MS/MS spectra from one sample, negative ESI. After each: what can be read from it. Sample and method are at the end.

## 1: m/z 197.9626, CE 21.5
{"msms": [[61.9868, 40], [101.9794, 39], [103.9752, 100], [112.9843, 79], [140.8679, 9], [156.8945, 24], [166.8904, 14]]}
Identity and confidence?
Reads as inorganic or metal-containing ion. Retention 1548 s.

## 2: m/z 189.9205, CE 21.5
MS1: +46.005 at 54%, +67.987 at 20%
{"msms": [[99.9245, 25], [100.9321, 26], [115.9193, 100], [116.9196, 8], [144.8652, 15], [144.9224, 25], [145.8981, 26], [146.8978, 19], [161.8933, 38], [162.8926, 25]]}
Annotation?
Reads as inorganic or metal-containing ion. Retention 1547 s.

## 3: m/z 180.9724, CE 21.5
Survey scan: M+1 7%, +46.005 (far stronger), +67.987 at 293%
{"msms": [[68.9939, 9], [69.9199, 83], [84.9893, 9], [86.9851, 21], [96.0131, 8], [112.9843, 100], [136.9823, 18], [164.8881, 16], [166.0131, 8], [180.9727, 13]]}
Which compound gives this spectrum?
Reads as inorganic or metal-containing ion. Retention 1546 s.

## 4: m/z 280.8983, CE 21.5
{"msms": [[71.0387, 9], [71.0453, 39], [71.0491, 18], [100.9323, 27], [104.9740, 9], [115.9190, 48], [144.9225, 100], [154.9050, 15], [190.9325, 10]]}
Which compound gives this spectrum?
Reads as inorganic or metal-containing ion. Retention 1547 s.

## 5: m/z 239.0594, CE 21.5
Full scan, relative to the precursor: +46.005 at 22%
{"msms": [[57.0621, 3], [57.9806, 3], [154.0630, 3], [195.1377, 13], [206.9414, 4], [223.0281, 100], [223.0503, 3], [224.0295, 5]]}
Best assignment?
Formula candidates: C8H15O6S- (score 0.58, explains 47%); C11H12ClN2O2- (score 0.18, explains 41%). If right, neutral C8H16O6S, [M-H]-. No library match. Retention 1549 s.

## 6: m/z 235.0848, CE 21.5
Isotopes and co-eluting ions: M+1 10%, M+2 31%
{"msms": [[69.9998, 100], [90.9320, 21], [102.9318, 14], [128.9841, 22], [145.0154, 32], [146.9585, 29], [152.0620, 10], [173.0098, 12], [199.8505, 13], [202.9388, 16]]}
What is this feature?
Reads as inorganic or metal-containing ion. This scan alone may not settle the call. Retention 1549 s.

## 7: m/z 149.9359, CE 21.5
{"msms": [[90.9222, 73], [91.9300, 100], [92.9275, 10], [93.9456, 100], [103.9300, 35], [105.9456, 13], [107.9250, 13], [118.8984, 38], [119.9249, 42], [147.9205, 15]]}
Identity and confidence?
Reads as inorganic or metal-containing ion. Retention 1547 s.

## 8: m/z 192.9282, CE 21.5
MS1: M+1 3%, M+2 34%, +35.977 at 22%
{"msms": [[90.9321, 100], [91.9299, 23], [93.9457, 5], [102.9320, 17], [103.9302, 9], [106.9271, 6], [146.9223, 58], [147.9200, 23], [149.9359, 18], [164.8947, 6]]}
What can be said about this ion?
Reads as inorganic or metal-containing ion. Retention 1546 s.

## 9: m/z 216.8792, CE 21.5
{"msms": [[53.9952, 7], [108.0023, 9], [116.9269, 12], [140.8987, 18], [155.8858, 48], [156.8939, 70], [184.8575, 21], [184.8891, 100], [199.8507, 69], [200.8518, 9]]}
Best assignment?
Reads as inorganic or metal-containing ion. The spectrum may be mixed. Retention 1548 s.

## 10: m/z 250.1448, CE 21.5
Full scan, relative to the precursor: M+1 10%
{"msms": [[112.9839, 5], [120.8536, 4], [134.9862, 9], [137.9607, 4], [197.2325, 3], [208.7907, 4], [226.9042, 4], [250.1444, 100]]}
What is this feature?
Reads as inorganic or metal-containing ion. This scan alone may not settle the call. Retention 1546 s.

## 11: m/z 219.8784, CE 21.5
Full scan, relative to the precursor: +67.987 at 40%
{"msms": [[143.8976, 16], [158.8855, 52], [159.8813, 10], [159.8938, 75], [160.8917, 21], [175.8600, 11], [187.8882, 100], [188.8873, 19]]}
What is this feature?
Reads as inorganic or metal-containing ion. Retention 1549 s.

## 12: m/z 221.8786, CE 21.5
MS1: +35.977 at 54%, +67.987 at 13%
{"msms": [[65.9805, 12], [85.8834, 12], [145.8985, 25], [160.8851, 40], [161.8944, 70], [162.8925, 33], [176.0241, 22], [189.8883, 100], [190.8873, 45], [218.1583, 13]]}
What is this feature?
Reads as inorganic or metal-containing ion. Retention 1549 s.

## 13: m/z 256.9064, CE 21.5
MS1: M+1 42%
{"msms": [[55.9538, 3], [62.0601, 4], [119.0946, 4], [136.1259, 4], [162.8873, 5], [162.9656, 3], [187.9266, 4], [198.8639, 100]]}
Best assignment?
Reads as inorganic or metal-containing ion. Retention 1547 s.

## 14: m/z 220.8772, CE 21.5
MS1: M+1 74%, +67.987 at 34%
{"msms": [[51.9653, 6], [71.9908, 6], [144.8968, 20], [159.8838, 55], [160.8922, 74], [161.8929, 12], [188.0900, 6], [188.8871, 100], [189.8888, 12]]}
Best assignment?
Reads as inorganic or metal-containing ion. Retention 1548 s.

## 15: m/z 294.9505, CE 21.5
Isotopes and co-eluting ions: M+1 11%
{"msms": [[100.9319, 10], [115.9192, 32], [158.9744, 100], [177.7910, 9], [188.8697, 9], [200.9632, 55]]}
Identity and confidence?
Reads as inorganic or metal-containing ion. Retention 1546 s.

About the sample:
Organism or sample type: Solanum lycopersicum
MS platform: Thermo Q Exactive Plus Orbitrap
Preparation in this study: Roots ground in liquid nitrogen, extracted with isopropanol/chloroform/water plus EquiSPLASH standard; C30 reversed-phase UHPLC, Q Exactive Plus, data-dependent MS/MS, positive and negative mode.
Sample: strain: Moneymaker; material: roots; method: C30 reversed phase, negative mode; treatment: control (no waterlogging); extract: isopropanol/chloroform/methanol lipid extraction
Data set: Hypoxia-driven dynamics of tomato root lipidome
